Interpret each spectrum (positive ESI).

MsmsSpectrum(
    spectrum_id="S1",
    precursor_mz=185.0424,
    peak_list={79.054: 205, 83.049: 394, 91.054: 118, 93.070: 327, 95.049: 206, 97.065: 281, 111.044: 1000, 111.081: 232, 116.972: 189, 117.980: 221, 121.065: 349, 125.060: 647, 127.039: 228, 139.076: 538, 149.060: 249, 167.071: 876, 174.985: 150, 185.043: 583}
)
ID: Main product ions: 127.039 C6H7O3+, 111.044 C6H7O2+, 83.049 C5H7O+. Tentative composition C6H10NaO5+. Much of the strong signal is not assigned to this ion. RT 2.0 min.

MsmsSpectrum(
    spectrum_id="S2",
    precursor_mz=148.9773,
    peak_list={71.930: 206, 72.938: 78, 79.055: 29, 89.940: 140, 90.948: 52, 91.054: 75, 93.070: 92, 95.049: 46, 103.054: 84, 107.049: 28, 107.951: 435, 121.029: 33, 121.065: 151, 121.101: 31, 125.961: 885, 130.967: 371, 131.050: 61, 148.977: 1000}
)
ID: Probably not a sample metabolite as such: iron adduct ion, FeC2H7NO3+. RT 2.0 min.

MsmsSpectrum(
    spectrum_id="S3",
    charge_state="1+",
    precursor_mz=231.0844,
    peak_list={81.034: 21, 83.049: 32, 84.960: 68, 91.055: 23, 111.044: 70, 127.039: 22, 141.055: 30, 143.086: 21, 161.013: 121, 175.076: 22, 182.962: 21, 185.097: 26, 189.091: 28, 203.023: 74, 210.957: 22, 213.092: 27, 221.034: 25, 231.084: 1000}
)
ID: The ion is C8H16NaO6+. This scan alone may not settle the call. RT 2.0 min.

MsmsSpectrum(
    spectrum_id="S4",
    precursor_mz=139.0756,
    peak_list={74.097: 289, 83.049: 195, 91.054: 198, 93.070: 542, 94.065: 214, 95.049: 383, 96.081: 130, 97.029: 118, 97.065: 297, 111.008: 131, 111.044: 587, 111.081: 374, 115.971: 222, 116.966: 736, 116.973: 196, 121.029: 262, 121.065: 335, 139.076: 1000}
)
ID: Neutral losses: H2O to 121.065, CO to 111.081, C2H4 to 111.044, CH2O2 to 93.070. Main product ions: 111.044 C6H7O2+, 93.070 C7H9+. The ion is C8H11O2+. RT 2.0 min.

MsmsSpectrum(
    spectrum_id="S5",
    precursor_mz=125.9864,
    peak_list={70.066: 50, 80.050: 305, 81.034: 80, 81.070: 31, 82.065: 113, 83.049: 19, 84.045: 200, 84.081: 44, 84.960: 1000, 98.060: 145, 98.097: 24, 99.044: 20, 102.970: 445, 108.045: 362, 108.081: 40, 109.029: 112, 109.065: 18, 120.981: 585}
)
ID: Probably not a sample metabolite as such: calcium adduct ion, CaC3H4NO2+. RT 2.0 min.

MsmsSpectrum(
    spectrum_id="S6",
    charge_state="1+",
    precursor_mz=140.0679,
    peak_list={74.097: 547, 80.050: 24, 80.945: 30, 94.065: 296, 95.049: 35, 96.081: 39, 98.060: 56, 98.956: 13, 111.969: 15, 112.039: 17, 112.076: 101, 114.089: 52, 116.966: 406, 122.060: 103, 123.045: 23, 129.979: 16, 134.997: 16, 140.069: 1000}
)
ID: Reads as inorganic or metal-containing ion. This scan alone may not settle the call. RT 2.1 min.

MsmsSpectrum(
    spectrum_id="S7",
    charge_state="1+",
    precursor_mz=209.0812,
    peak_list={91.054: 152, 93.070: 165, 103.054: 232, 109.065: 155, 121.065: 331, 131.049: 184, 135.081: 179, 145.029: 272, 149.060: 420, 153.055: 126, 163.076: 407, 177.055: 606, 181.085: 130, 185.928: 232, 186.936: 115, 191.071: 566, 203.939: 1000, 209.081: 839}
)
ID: Neutral losses: H2O to 191.071, CH4O to 177.055, CH2O2 to 163.076, C2H4O2 to 149.060. Main product ions: 191.071 C11H11O3+, 177.055 C10H9O3+, 163.076 C10H11O2+, 149.060 C9H9O2+, 145.029 C9H5O2+, 121.065 C8H9O+. The ion is C11H13O4+. RT 2.1 min.
Possible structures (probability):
Sinapaldehyde, COc1cc(C=CC=O)cc(OC)c1O as [M+H]+ (0.16)
Genipin, COC(=O)C1=COC(O)C2C(CO)=CCC12 as [M+H-H2O]+ (0.09)
not listed (0.75)

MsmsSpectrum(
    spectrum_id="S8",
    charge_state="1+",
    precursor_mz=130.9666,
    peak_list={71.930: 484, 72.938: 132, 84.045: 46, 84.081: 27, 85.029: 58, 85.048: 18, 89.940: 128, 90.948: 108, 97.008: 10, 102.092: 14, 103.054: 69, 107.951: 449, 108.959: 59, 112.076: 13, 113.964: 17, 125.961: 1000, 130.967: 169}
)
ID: Reads as inorganic or metal-containing ion. RT 2.1 min.

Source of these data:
Acquired on: Q Exactive
Study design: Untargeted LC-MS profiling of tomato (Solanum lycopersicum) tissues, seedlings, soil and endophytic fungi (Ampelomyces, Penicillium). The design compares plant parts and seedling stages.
Run type: blank
Method: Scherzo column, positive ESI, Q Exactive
Study: Tomato Endophyte Positive Mode
MassIVE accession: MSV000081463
